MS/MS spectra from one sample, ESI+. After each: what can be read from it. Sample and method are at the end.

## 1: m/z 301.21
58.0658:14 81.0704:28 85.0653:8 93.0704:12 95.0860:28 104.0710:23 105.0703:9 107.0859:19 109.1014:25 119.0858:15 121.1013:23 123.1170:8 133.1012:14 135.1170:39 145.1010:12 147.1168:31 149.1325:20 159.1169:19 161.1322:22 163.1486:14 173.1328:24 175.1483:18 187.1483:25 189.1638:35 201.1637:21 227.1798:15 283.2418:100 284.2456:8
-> By mass alone: 104.0710 C4H10NO2+, 95.0860 C7H11+, 93.0704 C7H9+, 85.0653 C5H9O+, 81.0704 C6H9+, 58.0658 C3H8N+. Retention 5.4 min.

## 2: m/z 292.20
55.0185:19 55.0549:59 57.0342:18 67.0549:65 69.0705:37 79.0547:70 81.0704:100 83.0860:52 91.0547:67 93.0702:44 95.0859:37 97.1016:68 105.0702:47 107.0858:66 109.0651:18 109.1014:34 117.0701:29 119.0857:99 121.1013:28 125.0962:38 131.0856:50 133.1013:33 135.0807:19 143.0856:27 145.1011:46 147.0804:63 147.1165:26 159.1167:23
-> Best ion formula, uncertain: C18H27O3+. What was isolated is the M+1 isotope of that ion. Estimated probability 0.78. Retention 5.4 min.

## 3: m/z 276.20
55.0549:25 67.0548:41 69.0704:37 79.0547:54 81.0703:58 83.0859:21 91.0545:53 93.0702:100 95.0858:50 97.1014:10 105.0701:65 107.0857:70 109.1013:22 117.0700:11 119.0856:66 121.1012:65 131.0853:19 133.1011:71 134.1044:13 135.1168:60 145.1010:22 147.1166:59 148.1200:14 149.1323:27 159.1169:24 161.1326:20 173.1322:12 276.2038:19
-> By mass alone: 97.1014 C7H13+, 83.0859 C6H11+, 69.0704 C5H9+, 67.0548 C5H7+, 55.0549 C4H7+. Retention 5.4 min.

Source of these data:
Species: Euphorbiaceae
MS platform: Q-Exactive Plus
Preparation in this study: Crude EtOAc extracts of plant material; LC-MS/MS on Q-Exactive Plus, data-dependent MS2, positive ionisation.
Method: Q-Exactive Plus, ddMS2, positive mode
Material: plant crude extract
Setting: New Caledonia
Extract: ethyl acetate
Title: New Caledonian Euphorbiaceae part2
Accession: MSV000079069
